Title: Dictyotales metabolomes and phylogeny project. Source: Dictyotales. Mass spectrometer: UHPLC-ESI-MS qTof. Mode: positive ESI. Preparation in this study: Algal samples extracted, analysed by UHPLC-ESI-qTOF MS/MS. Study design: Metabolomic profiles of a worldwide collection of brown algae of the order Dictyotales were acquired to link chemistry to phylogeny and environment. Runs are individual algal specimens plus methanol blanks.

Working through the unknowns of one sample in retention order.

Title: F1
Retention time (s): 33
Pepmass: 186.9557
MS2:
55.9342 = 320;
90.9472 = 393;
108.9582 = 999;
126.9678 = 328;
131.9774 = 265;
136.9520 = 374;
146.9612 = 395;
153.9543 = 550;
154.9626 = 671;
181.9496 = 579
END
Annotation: Reads as inorganic or metal-containing ion. (p = 0.65)

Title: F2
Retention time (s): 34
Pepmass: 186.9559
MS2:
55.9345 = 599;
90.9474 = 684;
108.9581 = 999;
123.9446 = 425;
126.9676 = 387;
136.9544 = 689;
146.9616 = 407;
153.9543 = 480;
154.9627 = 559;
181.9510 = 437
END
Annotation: Reads as inorganic or metal-containing ion. (p = 0.65)

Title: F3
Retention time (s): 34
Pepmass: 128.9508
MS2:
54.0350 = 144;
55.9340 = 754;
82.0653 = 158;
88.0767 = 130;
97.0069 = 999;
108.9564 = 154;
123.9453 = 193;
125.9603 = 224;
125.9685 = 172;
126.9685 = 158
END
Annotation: No formula scored well. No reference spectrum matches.

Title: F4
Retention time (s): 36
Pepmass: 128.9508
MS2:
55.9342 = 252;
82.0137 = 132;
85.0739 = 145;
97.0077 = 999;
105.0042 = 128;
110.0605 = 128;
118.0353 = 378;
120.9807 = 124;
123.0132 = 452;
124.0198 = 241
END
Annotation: Best ion formula, uncertain: C2H3Cl2O2+. This scan alone may not settle the call. Some main peaks are unassigned, so the spectrum may be mixed.

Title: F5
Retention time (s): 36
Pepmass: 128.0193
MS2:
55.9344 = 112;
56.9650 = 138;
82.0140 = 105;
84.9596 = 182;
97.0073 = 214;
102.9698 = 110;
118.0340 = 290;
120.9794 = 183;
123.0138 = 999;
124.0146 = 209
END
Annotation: Neutral losses: CH2O2 to 82.0140. No formula scored well. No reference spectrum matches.

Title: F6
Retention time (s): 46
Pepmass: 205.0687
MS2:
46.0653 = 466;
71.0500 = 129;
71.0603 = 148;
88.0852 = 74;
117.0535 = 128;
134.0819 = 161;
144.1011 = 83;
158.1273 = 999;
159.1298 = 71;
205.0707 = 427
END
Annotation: Best ion formula, uncertain: C6H14NaO6+. This scan alone may not settle the call. Some main peaks are unassigned, so the spectrum may be mixed.

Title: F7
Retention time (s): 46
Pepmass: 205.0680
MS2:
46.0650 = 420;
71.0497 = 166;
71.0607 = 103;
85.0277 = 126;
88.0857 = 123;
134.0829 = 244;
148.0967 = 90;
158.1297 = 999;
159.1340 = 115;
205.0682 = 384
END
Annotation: Best ion formula, uncertain: C6H14NaO6+. This scan alone may not settle the call. Some main peaks are unassigned, so the spectrum may be mixed.

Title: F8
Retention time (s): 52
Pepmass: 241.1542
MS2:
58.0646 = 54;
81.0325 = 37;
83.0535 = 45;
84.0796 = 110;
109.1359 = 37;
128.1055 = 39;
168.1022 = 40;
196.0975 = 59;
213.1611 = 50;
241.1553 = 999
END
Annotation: Best ion formula, uncertain: C12H21N2O3+.
